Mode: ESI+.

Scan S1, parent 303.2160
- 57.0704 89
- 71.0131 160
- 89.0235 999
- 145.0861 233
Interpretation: Tentatively dibutyl 2-butoxybutanedioate, CCCCOC(=O)CC(OCCCC)C(=O)OCCCC (C16H30O5, [M+H]+). RT 299 s.
Candidates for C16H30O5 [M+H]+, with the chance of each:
- dibutyl 2-butoxybutanedioate, CCCCOC(=O)CC(OCCCC)C(=O)OCCCC (60%)
- bis(2-methylpropyl) 2-(2-methylpropoxy)butanedioate, CC(C)COC(=O)CC(OCC(C)C)C(=O)OCC(C)C (9%)
- other (31%)

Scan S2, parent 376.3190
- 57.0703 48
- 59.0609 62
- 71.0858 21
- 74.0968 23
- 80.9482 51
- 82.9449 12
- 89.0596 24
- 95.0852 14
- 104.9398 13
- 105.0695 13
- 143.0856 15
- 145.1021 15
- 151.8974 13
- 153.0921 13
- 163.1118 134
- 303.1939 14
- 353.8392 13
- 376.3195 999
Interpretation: Best ion formula, uncertain: C24H42NO2+. This scan alone may not settle the call. RT 297 s.

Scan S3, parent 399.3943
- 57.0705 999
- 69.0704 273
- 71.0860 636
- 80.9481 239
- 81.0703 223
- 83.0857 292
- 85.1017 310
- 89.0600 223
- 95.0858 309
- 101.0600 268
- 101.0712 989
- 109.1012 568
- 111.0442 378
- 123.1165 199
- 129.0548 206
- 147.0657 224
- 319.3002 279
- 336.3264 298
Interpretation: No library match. Candidate ion formulas, none certain: C24H51N2O2+ (80% of fragment height). Small ions: 109.1012 C8H13+, 101.0712 C4H9N2O+, 95.0858 C7H11+, 85.1017 C6H13+, 83.0857 C6H11+, 71.0860 C5H11+, 69.0704 C5H9+, 57.0705 C4H9+. RT 298 s.

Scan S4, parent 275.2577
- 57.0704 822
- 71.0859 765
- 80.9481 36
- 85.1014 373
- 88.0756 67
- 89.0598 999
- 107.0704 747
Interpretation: [M+H]+ of C16H34O3; probably 2-(2-dodecoxyethoxy)ethanol, CCCCCCCCCCCCOCCOCCO or a near isomer. Class: Organooxygen compounds. RT 298 s.
Candidates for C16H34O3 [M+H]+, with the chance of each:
- 2-(2-dodecoxyethoxy)ethanol, CCCCCCCCCCCCOCCOCCO (77%)
- other (23%)

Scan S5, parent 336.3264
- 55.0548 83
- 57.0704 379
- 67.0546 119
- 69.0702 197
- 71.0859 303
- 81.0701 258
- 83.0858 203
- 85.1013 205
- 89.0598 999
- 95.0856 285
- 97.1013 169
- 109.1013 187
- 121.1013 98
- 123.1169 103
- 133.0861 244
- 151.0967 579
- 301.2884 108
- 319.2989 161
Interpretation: The ion is C22H42NO+. This scan alone may not settle the call. RT 297 s.

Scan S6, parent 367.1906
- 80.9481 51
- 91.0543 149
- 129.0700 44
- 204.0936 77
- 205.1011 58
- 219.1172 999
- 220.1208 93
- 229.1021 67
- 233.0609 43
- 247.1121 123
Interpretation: C23H27O4+; most likely C23H26O4 as [M+H]+. No structure assigned. RT 295 s.

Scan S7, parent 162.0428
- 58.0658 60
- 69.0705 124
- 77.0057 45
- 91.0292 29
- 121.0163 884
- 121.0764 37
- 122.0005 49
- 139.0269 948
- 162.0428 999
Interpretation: Reads as calcium adduct ion (CaC2H10N4O2+). RT 297 s.

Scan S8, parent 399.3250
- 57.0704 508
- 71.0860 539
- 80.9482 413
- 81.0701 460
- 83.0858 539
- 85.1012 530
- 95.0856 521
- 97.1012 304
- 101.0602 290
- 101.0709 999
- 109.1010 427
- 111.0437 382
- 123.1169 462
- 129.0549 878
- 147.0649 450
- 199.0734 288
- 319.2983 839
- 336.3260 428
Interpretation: Best ion formula, uncertain: C27H43O2+. This scan alone may not settle the call. RT 300 s.

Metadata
Source given for the study: environmental samples
Instrument: Q Exactive
Preparation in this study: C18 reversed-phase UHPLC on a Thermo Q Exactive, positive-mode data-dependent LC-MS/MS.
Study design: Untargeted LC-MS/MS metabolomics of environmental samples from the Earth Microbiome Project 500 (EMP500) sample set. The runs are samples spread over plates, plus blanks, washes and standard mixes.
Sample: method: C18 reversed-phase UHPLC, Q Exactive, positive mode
Project: EMP 500 Metabolomics
Accession: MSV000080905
